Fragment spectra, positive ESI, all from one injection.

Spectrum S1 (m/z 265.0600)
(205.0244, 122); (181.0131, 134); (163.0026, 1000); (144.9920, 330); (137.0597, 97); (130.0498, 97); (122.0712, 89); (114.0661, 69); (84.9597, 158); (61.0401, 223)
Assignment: Fragments with one fitting formula: 130.0498 C5H8NO3+, 122.0712 C6H8N3+, 114.0661 C4H8N3O+. No confident formula. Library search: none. Retention 1.0 min.

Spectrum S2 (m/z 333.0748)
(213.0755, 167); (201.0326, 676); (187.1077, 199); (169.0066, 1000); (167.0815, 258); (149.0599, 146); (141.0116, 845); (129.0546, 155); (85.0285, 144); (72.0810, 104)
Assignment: [M+H]+ of C12H16N2O7S, probably COC(=O)Cc1cn(C2OC(CO)C(O)C2O)c(=S)[nH]c1=O. Class: Pyrimidine nucleosides. Estimated probability 0.71. Retention 0.8 min.
Possible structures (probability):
COC(=O)Cc1cn(C2OC(CO)C(O)C2O)c(=S)[nH]c1=O as [M+H]+ (0.71)
COC(=O)CSc1[nH]c(=O)cc[n+]1C1OC(CO)C(O)C1O as [M+H]+ (0.04)
not listed (0.25)
Peak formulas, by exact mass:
213.0755 C10H13O5+
201.0326 C7H9N2O3S+ (*n1cc(CC(=O)OC)c(=O)[nH]c1=S)
187.1077 C8H15N2O3+
169.0066 C6H5N2O2S+
167.0815 C8H11N2O2+
149.0599 C9H9O2+
141.0116 C5H5N2OS+
129.0546 C6H9O3+
85.0285 C4H5O2+
72.0810 C4H10N+

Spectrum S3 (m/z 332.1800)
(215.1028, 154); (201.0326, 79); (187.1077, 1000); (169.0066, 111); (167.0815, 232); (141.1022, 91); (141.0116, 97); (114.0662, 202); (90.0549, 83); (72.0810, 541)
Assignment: [M+H]+ of C14H25N3O6; a weak lead is Asp-Val-Val, CC(C)C(NC(=O)C(NC(=O)C(N)CC(=O)O)C(C)C)C(=O)O or something close to it. Estimated probability 0.51. Retention 0.9 min.
Possible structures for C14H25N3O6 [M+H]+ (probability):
Asp-Val-Val, CC(C)C(NC(=O)C(NC(=O)C(N)CC(=O)O)C(C)C)C(=O)O (0.16)
Val-Asp-Val, CC(C)C(N)C(=O)NC(CC(=O)O)C(=O)NC(C(=O)O)C(C)C (0.03)
not listed (0.81)
Peak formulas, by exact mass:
215.1028 C9H15N2O4+
187.1077 C8H15N2O3+
167.0815 C8H11N2O2+
141.1022 C7H13N2O+
114.0662 C4H8N3O+
90.0549 C3H8NO2+
72.0810 C4H10N+

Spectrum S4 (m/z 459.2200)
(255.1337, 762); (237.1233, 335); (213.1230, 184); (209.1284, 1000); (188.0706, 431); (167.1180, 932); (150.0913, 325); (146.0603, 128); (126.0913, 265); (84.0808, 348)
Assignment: Fragments with one fitting formula: 167.1180 C9H15N2O+, 150.0913 C9H12NO+, 126.0913 C7H12NO+, 84.0808 C5H10N+. Commonly read as 84.0808 (lysine or pipecolate immonium), though other structures fit. Tentative formulas, best first: C18H31N6O8+, score 0.11. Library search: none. Retention 1.0 min.

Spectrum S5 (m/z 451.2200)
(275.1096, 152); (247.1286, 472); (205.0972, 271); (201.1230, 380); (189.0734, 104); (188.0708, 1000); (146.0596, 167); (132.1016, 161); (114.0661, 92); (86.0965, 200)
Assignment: Fragments with one fitting formula: 132.1016 C6H14NO2+, 114.0661 C4H8N3O+, 86.0965 C5H12N+. Commonly read as 86.0965 (leucine or isoleucine immonium), though other structures fit. No confident formula. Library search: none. Retention 0.8 min.

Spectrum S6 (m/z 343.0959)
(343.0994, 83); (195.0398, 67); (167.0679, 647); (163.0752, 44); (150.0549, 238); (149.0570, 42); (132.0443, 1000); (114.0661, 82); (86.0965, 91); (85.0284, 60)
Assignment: Fragments with one fitting formula: 114.0661 C4H8N3O+, 86.0965 C5H12N+, 85.0284 C4H5O2+. No confident formula. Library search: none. Retention 1.0 min.

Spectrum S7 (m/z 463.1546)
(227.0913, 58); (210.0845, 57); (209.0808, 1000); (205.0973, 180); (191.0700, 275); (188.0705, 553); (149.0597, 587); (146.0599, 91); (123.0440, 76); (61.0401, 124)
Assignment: Tentative formulas, best first: C18H27N2O12+, score 0.54. Top candidate: [M+H]+ of C18H26N2O12. Under C18H27N2O12+: fragments: 227.0913 C11H15O5+, 209.0808 C11H13O4+, 205.0973 C11H13N2O2+, 191.0700 C11H11O3+, 188.0705 C11H10NO2+, 149.0597 C9H9O2+, 146.0599 C9H8NO+, 123.0440 C7H7O2+. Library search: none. Retention 1.0 min.

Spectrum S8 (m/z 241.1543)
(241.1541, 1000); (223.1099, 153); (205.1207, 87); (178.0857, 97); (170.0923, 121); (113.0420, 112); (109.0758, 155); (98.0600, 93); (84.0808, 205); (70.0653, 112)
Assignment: Tentative composition C12H21N2O3+. Estimated probability 0.86. Retention 0.8 min.
Peak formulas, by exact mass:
241.1541 precursor
178.0857 C10H12NO2+
109.0758 C6H9N2+
98.0600 C5H8NO+
84.0808 C5H10N+
70.0653 C4H8N+

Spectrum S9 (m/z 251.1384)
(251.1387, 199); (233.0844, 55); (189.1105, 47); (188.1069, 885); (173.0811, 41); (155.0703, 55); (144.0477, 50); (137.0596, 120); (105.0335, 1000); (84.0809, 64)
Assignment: [M+H]+ of C13H18N2O3, probably 2-amino-6-(phenylformamido)hexanoic acid, NC(CCCCNC(=O)c1ccccc1)C(=O)O. Class: Carboxylic acids and derivatives. Estimated probability 0.72. Retention 0.9 min.
Possible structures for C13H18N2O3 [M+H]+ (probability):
2-amino-6-(phenylformamido)hexanoic acid, NC(CCCCNC(=O)c1ccccc1)C(=O)O (0.72)
6-amino-2-benzamidohexanoic acid, NCCCCC(NC(=O)c1ccccc1)C(=O)O (0.05)
not listed (0.23)
Peak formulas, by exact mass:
251.1387 precursor
188.1069 C12H14NO+
155.0703 C8H11O3+
137.0596 C8H9O2+
105.0335 C7H5O+ benzoyl
84.0809 C5H10N+

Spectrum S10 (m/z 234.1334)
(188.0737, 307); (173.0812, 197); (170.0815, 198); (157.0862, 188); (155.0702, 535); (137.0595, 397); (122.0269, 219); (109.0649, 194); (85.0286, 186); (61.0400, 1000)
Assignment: C10H20NO5+; most likely C10H16O5 as [M+NH4]+. No structure assigned. Estimated probability 0.95. Retention 0.9 min.
Peak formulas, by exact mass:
173.0812 C8H13O4+
170.0815 C8H12NO3+
157.0862 C8H13O3+
155.0702 C8H11O3+
137.0595 C8H9O2+
109.0649 C7H9O+
85.0286 C4H5O2+

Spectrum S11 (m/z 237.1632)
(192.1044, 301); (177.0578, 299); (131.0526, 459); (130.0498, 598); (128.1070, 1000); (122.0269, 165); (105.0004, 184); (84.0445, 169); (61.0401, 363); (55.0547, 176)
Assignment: Neutral losses: C2H7N to 192.1044. Fragments with one fitting formula: 55.0547 C4H7+. No confident formula. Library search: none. Retention 1.0 min.

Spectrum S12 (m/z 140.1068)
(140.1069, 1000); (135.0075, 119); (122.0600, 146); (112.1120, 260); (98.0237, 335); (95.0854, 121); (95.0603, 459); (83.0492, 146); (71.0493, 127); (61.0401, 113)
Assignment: Tentative composition C8H14NO+. Retention 0.9 min.

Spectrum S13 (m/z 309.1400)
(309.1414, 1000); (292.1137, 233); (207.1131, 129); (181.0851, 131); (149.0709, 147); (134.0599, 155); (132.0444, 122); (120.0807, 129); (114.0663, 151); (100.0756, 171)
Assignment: C13H22N2NaO5+; most likely C13H22N2O5 as [M+Na]+. No structure assigned. Class: Carboxylic acids and derivatives. Estimated probability 0.75. Retention 1.0 min.
Peak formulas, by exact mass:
309.1414 precursor
207.1131 C11H15N2O2+
181.0851 C10H13O3+
149.0709 C8H9N2O+
134.0599 C8H8NO+
132.0444 C8H6NO+
120.0807 C8H10N+
100.0756 C5H10NO+

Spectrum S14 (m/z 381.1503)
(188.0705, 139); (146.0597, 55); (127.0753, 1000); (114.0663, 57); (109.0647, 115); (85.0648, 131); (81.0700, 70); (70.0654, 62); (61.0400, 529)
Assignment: Tentative formulas, best first: C14H25N2O10+, score 0.65. Top candidate: [M+H]+ of C14H24N2O10. Under C14H25N2O10+: fragment formulas: 188.0705 C11H10NO2+, 146.0597 C9H8NO+, 127.0753 C7H11O2+, 109.0647 C7H9O+, 85.0648 C5H9O+, 81.0700 C6H9+, 70.0654 C4H8N+. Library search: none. Retention 0.9 min.

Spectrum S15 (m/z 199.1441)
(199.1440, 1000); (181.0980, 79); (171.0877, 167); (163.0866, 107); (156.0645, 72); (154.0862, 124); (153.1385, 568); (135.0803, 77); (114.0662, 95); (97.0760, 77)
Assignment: Composition C10H19N2O2+; not identified further. Estimated probability 0.94. Retention 0.9 min.
Possible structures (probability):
Homoveratrylamine, COc1ccc(CCN)cc1OC as [M+NH4]+ (0.30)
2-(3-cyanopropylamino)-4-methylpentanoic acid, CC(C)CC(NCCCC#N)C(=O)O as [M+H]+ (0.15)
not listed (0.55)
Peak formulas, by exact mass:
199.1440 precursor
154.0862 C8H12NO2+
153.1385 C9H17N2+
135.0803 C9H11O+
97.0760 C5H9N2+

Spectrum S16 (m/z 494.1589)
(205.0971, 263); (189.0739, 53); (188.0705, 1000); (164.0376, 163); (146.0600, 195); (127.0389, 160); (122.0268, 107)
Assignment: Fragments with one fitting formula: 127.0389 C6H7O3+. Tentative formulas, best first: C22H28N3O8S+, score 0.47. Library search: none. Retention 0.9 min.

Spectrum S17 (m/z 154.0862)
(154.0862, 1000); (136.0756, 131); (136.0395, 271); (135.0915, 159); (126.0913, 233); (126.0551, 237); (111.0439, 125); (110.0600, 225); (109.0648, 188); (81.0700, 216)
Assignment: Tentative composition C8H12NO2+. Estimated probability 0.87. Retention 1.0 min.
Peak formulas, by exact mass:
154.0862 precursor
136.0756 C8H10NO+
126.0913 C7H12NO+
126.0551 C6H8NO2+
111.0439 C6H7O2+
110.0600 C6H8NO+
109.0648 C7H9O+
81.0700 C6H9+

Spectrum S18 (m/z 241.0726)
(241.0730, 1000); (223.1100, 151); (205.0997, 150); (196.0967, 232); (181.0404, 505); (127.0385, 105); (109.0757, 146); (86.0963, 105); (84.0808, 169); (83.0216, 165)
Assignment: Fragments with one fitting formula: 109.0757 C6H9N2+, 86.0963 C5H12N+, 84.0808 C5H10N+. Commonly read as 86.0963 (leucine or isoleucine immonium), 84.0808 (lysine or pipecolate immonium), though other structures fit. No confident formula. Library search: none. Retention 1.0 min.

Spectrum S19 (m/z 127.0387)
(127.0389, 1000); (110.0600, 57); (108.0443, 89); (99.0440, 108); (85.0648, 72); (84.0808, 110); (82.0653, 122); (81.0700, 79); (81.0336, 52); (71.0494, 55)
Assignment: Neutral losses: CO to 99.0440, CH2O2 to 81.0336. Fragments with one fitting formula: 99.0440 C5H7O2+, 81.0336 C5H5O+, 71.0494 C4H7O+. No confident formula. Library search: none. Retention 0.9 min.

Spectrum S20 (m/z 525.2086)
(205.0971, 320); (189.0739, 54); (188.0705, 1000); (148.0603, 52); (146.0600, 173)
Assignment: No confident formula. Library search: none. Retention 0.9 min.

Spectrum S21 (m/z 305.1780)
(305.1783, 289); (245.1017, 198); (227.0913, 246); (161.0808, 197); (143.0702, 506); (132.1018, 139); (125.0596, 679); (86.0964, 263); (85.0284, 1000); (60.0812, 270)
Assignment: Fragments with one fitting formula: 161.0808 C7H13O4+, 143.0702 C7H11O3+, 132.1018 C6H14NO2+, 86.0964 C5H12N+, 85.0284 C4H5O2+, 60.0812 C3H10N+. Commonly read as 86.0964 (leucine or isoleucine immonium), 85.0284 (the acylcarnitine marker), though other structures fit. No confident formula. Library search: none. Retention 0.8 min.

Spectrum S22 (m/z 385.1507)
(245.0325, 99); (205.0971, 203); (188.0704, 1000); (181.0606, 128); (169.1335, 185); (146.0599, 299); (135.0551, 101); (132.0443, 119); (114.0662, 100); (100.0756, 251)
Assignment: Fragments with one fitting formula: 169.1335 C9H17N2O+, 114.0662 C4H8N3O+, 100.0756 C5H10NO+. Tentative formulas, best first: C19H21N4O5+, score 0.38. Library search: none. Retention 0.9 min.

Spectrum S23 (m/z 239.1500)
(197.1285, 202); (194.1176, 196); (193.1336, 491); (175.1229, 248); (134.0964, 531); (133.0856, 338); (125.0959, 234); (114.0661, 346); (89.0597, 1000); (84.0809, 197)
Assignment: Fragments with one fitting formula: 134.0964 C9H12N+, 133.0856 C6H13O3+, 114.0661 C4H8N3O+, 89.0597 C4H9O2+, 84.0809 C5H10N+. Commonly read as 133.0856 (polyethylene glycol unit), 89.0597 (polyethylene glycol unit), 84.0809 (lysine or pipecolate immonium), though other structures fit. No confident formula. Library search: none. Retention 0.9 min.

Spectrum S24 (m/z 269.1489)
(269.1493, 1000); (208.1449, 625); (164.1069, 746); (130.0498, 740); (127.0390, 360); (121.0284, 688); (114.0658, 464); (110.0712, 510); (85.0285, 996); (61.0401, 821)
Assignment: C13H21N2O4+; most likely C13H20N2O4 as [M+H]+. No structure assigned. Class: Carboxylic acids and derivatives. Estimated probability 0.76. Retention 1.0 min.
Peak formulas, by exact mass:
269.1493 precursor
164.1069 C10H14NO+
130.0498 C5H8NO3+
127.0390 C6H7O3+
121.0284 C7H5O2+
85.0285 C4H5O2+

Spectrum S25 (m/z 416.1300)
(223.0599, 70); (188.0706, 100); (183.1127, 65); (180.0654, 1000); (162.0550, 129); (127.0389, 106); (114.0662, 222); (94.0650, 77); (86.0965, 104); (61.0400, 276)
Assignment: Tentative formulas, best first: C16H22N3O10+, score 0.65; C17H26N3O5S2+, score 0.20. Top candidate: [M+H]+ of C16H21N3O10. Under C16H22N3O10+: fragment formulas: 223.0599 C11H11O5+, 188.0706 C11H10NO2+, 183.1127 C9H15N2O2+, 180.0654 C9H10NO3+, 162.0550 C9H8NO2+, 127.0389 C6H7O3+, 114.0662 C4H8N3O+, 94.0650 C6H8N+, 86.0965 C5H12N+. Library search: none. Retention 0.9 min.

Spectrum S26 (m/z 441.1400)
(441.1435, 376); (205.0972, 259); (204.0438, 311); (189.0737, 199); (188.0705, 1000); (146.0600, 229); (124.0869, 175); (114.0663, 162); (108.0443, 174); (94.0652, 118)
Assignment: Fragments with one fitting formula: 124.0869 C6H10N3+, 114.0663 C4H8N3O+, 108.0443 C6H6NO+, 94.0652 C6H8N+. Tentative formulas, best first: C21H21N4O7+, score 0.41. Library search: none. Retention 0.9 min.

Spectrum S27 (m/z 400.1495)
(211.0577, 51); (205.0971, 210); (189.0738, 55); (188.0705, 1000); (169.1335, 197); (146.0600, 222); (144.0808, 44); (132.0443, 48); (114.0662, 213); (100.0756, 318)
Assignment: Tentative formulas, best first: C20H22N3O6+, score 0.64. Top candidate: [M+H]+ of C20H21N3O6. Under C20H22N3O6+: fragment formulas: 205.0971 C11H13N2O2+, 188.0705 C11H10NO2+, 146.0600 C9H8NO+, 144.0808 C10H10N+, 132.0443 C8H6NO+, 114.0662 C4H8N3O+, 100.0756 C5H10NO+. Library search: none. Retention 0.9 min.

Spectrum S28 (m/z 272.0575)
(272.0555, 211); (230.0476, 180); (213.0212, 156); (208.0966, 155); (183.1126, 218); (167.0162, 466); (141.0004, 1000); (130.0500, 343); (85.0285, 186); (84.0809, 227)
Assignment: Neutral losses: C2H2O to 230.0476. Fragments with one fitting formula: 130.0500 C5H8NO3+, 85.0285 C4H5O2+, 84.0809 C5H10N+. Commonly read as 84.0809 (lysine or pipecolate immonium), though other structures fit. Tentative formulas, best first: C11H14NO5S+, score 0.22. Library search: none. Retention 1.0 min.

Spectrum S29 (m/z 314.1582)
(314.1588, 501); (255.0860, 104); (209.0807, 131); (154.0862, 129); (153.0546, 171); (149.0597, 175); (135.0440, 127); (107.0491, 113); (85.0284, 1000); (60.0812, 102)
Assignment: C15H24NO6+; most likely C15H23NO6 as [M+H]+. No structure assigned. Class: Fatty Acyls. Estimated probability 0.91. Retention 0.9 min.
Peak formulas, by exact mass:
314.1588 precursor
255.0860 C12H15O6+
209.0807 C11H13O4+
154.0862 C8H12NO2+
153.0546 C8H9O3+
149.0597 C9H9O2+
135.0440 C8H7O2+
107.0491 C7H7O+
85.0284 C4H5O2+
60.0812 C3H10N+

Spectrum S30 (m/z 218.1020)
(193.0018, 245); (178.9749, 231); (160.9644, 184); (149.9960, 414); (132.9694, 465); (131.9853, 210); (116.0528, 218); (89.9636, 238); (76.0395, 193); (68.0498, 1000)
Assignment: C9H16NO5+; most likely C9H15NO5 as [M+H]+. No structure assigned. Some main peaks are unassigned, so the spectrum may be mixed. Retention 0.9 min.

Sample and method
Organism: Homo sapiens
Mass spectrometer: Q Exactive
Study design: Urine metabolomics of children and adolescents comparing healthy participants with those with type 1 diabetes. Untargeted LC-MS/MS profiling of urine samples, with solvent blanks, washes and standard mixes as controls.
Preparation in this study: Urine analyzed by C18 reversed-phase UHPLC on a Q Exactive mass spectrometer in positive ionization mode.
Run details: clinical group: healthy; material: urine; method: C18 RP-UHPLC positive mode, Q Exactive
Project: SEED Grants - - Urine
